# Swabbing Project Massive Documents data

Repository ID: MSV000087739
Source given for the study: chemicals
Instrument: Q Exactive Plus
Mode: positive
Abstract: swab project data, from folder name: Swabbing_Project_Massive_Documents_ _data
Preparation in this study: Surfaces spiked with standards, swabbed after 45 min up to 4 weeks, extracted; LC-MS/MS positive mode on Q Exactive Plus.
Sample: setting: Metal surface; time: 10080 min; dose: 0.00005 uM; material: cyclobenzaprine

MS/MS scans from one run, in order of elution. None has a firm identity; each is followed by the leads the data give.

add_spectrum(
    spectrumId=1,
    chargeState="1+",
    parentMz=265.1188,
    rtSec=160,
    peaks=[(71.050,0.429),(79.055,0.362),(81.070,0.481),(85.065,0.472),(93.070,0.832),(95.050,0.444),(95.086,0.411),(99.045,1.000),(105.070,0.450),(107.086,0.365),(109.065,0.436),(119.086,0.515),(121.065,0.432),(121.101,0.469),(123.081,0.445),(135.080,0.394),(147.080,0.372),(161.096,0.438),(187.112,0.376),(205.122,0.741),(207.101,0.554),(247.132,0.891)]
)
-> [M+H]+ of C13H16N2O4, probably Phenylacetylglutamine, NC(=O)CCC(NC(=O)Cc1ccccc1)C(=O)O. Class: Carboxylic acids and derivatives. A better scan would help confirm this. Confidence 0.74.
Fragment ions: 71.050: C4H7O+; 79.055: C6H7+; 81.070: C6H9+; 85.065: C5H9O+; 93.070: C7H9+; 95.050: C6H7O+; 95.086: C7H11+; 99.045: C5H7O2+; 105.070: C8H9+; 107.086: C8H11+; 109.065: C7H9O+; 119.086: C9H11+; 121.065: C8H9O+; 121.101: C9H13+; 123.081: C8H11O+; 135.080: C9H11O+; 147.080: C10H11O+; 161.096: C11H13O+; 207.101: C12H15O3+ (CH2N2O lost)
Candidates for C13H16N2O4 [M+H]+, with the chance of each: Phenylacetylglutamine, NC(=O)CCC(NC(=O)Cc1ccccc1)C(=O)O 74%; none of these 26%

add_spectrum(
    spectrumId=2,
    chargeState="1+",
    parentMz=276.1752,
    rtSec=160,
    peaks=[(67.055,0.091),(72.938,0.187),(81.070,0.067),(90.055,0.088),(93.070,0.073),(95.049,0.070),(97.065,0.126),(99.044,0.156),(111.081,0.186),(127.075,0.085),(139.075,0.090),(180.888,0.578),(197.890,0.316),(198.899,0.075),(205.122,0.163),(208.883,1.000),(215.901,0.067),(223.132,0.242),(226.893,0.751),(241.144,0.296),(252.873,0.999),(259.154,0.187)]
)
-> Small ions: 93.070 C7H9+, 90.055 C3H8NO2+, 81.070 C6H9+, 67.055 C5H7+.

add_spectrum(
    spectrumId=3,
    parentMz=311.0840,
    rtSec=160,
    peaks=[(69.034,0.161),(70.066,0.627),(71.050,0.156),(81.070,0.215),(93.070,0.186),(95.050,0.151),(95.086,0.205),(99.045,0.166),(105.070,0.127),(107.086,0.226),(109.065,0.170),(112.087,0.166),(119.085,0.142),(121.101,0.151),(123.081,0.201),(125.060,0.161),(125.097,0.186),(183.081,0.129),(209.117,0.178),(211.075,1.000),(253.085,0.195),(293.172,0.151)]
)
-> Likely metal adduct ion. Confidence 0.51.

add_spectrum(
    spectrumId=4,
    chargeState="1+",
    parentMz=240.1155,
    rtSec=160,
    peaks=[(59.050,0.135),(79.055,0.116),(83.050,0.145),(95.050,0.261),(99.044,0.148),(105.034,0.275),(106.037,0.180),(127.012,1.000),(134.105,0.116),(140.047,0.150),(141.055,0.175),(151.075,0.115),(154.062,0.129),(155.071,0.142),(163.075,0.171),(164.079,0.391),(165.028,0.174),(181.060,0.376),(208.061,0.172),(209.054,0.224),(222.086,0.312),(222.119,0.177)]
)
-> Small ions: 83.050 C5H7O+, 79.055 C6H7+, 59.050 C3H7O+.

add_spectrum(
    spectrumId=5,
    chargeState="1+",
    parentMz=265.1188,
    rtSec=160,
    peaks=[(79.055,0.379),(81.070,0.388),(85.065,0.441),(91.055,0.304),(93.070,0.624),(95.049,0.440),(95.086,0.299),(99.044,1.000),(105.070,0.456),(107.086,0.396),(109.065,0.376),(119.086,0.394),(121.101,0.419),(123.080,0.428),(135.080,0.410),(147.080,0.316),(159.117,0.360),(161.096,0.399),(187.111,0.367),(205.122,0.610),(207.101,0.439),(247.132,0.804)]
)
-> [M+H]+ of C13H16N2O4, probably Phenylacetylglutamine, NC(=O)CCC(NC(=O)Cc1ccccc1)C(=O)O. Class: Carboxylic acids and derivatives. A better scan would help confirm this. Confidence 0.74.
Fragment ions: 79.055: C6H7+; 81.070: C6H9+; 85.065: C5H9O+; 91.055: C7H7+ benzyl/tropylium; 93.070: C7H9+; 95.049: C6H7O+; 95.086: C7H11+; 99.044: C5H7O2+; 105.070: C8H9+; 107.086: C8H11+; 109.065: C7H9O+; 119.086: C9H11+; 121.101: C9H13+; 123.080: C8H11O+; 135.080: C9H11O+; 147.080: C10H11O+; 159.117: C12H15+; 161.096: C11H13O+; 207.101: C12H15O3+ (CH2N2O lost)
Candidates for C13H16N2O4 [M+H]+, with the chance of each: Phenylacetylglutamine, NC(=O)CCC(NC(=O)Cc1ccccc1)C(=O)O 74%; none of these 26%

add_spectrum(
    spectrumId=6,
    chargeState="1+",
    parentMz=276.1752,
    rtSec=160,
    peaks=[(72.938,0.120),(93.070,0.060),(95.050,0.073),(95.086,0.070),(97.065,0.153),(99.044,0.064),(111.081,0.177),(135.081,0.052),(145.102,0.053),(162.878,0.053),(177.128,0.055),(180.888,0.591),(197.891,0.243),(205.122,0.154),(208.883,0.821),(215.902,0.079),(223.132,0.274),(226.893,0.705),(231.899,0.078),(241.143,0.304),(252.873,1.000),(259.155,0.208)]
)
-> Small ions: 145.102 C11H13+, 111.081 C7H11O+, 95.086 C7H11+, 93.070 C7H9+.

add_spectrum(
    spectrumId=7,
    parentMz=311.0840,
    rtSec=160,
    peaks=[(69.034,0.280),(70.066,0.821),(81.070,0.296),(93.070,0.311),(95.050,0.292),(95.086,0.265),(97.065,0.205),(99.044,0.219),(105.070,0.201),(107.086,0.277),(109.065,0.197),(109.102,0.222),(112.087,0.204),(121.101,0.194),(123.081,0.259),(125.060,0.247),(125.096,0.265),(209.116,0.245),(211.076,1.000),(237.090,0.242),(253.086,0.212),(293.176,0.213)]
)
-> Small ions: 109.102 C8H13+, 107.086 C8H11+, 105.070 C8H9+, 95.086 C7H11+, 93.070 C7H9+, 81.070 C6H9+, 70.066 C4H8N+, 69.034 C4H5O+.

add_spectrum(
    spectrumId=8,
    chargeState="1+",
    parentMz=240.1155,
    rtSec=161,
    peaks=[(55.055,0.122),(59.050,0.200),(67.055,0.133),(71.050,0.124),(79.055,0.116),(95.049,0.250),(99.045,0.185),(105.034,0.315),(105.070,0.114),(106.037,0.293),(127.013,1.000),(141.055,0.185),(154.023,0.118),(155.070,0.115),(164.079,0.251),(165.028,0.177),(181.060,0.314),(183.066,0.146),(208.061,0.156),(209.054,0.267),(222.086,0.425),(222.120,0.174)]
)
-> Small ions: 105.070 C8H9+, 79.055 C6H7+, 71.050 C4H7O+, 67.055 C5H7+, 59.050 C3H7O+, 55.055 C4H7+.

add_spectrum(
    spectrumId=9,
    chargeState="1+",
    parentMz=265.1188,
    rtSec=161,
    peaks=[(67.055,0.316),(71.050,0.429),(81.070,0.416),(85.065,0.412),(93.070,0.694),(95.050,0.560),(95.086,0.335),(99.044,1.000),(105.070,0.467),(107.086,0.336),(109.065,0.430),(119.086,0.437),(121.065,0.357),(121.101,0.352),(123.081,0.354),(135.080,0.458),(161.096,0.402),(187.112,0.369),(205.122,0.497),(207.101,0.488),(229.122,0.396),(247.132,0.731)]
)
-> [M+H]+ of C13H16N2O4, probably Phenylacetylglutamine, NC(=O)CCC(NC(=O)Cc1ccccc1)C(=O)O. Class: Carboxylic acids and derivatives. A better scan would help confirm this. Confidence 0.74.
Fragment ions: 67.055: C5H7+; 71.050: C4H7O+; 81.070: C6H9+; 85.065: C5H9O+; 93.070: C7H9+; 95.050: C6H7O+; 95.086: C7H11+; 99.044: C5H7O2+; 105.070: C8H9+; 107.086: C8H11+; 109.065: C7H9O+; 119.086: C9H11+; 121.065: C8H9O+; 121.101: C9H13+; 123.081: C8H11O+; 135.080: C9H11O+; 161.096: C11H13O+; 207.101: C12H15O3+ (CH2N2O lost)
Candidates for C13H16N2O4 [M+H]+, with the chance of each: Phenylacetylglutamine, NC(=O)CCC(NC(=O)Cc1ccccc1)C(=O)O 74%; none of these 26%

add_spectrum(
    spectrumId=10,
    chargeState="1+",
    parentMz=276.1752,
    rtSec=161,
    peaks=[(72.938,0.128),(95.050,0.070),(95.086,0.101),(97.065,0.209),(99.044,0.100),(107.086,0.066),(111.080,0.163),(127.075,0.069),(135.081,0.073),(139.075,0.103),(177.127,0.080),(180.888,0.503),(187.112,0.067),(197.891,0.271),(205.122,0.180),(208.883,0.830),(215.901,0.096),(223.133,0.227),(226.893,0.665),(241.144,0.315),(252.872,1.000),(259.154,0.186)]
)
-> Small ions: 95.086 C7H11+.

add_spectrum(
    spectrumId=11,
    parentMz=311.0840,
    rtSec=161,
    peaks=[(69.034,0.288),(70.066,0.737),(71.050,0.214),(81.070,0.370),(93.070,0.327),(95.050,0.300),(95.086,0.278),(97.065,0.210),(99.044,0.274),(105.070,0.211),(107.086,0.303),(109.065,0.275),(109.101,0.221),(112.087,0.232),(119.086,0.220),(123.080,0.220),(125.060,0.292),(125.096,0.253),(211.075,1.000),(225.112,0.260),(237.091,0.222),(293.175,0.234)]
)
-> Small ions: 119.086 C9H11+, 109.101 C8H13+, 107.086 C8H11+, 105.070 C8H9+, 95.086 C7H11+, 95.050 C6H7O+, 93.070 C7H9+, 81.070 C6H9+, 70.066 C4H8N+, 69.034 C4H5O+.

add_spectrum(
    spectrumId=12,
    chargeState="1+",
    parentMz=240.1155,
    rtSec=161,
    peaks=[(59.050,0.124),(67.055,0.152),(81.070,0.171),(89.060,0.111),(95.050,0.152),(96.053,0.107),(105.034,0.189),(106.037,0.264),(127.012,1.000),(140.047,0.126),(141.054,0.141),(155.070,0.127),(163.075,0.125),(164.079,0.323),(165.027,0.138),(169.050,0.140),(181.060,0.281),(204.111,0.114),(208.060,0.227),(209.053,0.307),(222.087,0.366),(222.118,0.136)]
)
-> Small ions: 81.070 C6H9+, 67.055 C5H7+, 59.050 C3H7O+.

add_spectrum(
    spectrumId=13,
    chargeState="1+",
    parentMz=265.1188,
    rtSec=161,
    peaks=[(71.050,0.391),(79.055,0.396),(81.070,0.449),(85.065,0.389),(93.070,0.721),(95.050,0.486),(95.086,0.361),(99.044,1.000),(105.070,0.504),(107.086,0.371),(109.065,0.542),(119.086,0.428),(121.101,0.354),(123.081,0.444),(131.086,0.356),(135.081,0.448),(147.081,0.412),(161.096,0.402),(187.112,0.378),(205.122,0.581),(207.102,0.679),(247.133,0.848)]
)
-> [M+H]+ of C13H16N2O4, probably Phenylacetylglutamine, NC(=O)CCC(NC(=O)Cc1ccccc1)C(=O)O. Class: Carboxylic acids and derivatives. A better scan would help confirm this. Confidence 0.74.
Fragment ions: 71.050: C4H7O+; 79.055: C6H7+; 81.070: C6H9+; 85.065: C5H9O+; 93.070: C7H9+; 95.050: C6H7O+; 95.086: C7H11+; 99.044: C5H7O2+; 105.070: C8H9+; 107.086: C8H11+; 109.065: C7H9O+; 119.086: C9H11+; 121.101: C9H13+; 123.081: C8H11O+; 131.086: C10H11+; 135.081: C9H11O+; 147.081: C10H11O+; 161.096: C11H13O+; 207.102: C12H15O3+ (CH2N2O lost)
Candidates for C13H16N2O4 [M+H]+, with the chance of each: Phenylacetylglutamine, NC(=O)CCC(NC(=O)Cc1ccccc1)C(=O)O 74%; none of these 26%

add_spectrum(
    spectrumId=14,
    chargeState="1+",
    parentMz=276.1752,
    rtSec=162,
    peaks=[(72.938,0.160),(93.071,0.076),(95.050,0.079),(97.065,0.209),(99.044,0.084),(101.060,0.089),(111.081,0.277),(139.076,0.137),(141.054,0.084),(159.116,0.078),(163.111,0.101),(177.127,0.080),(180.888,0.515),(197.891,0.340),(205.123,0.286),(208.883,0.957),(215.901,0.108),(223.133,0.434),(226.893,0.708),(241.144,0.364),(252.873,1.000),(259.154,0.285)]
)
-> Small ions: 93.071 C7H9+.

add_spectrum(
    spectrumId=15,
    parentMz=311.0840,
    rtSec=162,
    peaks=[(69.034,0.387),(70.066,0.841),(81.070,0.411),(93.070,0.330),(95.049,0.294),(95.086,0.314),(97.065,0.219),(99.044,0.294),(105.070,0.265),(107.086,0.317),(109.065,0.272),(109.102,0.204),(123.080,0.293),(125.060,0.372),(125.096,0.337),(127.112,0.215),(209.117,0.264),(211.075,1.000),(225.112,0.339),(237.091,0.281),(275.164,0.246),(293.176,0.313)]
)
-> Small ions: 109.102 C8H13+, 107.086 C8H11+, 105.070 C8H9+, 95.086 C7H11+, 93.070 C7H9+, 81.070 C6H9+, 70.066 C4H8N+, 69.034 C4H5O+.
